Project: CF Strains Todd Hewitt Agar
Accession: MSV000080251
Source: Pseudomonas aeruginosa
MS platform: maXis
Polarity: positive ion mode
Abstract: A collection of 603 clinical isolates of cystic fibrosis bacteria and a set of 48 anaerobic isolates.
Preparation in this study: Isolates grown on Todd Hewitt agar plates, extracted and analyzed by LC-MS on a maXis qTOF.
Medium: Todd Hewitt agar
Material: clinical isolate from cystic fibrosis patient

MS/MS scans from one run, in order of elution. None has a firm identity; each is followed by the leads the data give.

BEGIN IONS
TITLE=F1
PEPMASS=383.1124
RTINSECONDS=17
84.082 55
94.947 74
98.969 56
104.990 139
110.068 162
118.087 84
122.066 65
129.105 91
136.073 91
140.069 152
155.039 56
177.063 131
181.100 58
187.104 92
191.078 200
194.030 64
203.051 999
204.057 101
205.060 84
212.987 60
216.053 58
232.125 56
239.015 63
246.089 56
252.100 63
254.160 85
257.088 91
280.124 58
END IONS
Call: Ion formula probably C12H24NaO12+. A better scan would help confirm this. (p = 0.89).
Peaks:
  212.987: C4H5O10+
  203.051: C6H12NaO6+
  98.969: CNaO4+

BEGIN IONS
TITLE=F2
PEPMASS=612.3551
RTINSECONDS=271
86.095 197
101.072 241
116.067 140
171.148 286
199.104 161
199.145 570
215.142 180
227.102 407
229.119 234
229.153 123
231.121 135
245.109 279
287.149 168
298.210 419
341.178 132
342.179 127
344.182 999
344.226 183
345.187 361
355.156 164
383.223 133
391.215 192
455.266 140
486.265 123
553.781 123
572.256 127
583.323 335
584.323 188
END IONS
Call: Losses from the precursor: C2H4 to 584.323. Fragments with one fitting formula: 101.072 C4H9N2O+, 86.095 C5H12N+.

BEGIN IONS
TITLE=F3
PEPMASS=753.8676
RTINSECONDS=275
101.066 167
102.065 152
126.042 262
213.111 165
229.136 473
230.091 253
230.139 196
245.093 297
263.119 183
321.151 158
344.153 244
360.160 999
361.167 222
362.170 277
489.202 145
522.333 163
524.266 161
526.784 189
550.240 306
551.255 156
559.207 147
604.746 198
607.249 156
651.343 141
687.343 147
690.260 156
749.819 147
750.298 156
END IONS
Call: Fragments with one fitting formula: 102.065 C3H8N3O+.

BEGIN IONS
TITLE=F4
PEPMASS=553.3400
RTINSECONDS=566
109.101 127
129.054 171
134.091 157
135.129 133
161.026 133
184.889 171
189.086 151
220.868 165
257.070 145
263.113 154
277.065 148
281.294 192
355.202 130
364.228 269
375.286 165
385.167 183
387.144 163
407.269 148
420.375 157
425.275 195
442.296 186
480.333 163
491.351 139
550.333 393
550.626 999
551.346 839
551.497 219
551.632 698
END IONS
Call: Fragments with one fitting formula: 109.101 C8H13+.

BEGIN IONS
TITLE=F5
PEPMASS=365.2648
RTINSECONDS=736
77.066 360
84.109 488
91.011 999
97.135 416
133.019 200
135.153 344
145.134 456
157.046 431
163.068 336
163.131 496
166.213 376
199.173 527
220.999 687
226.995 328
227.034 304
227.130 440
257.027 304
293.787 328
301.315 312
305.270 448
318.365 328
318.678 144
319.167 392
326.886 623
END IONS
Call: Fragments with one fitting formula: 163.131 C8H19O3+, 145.134 C7H17N2O+.
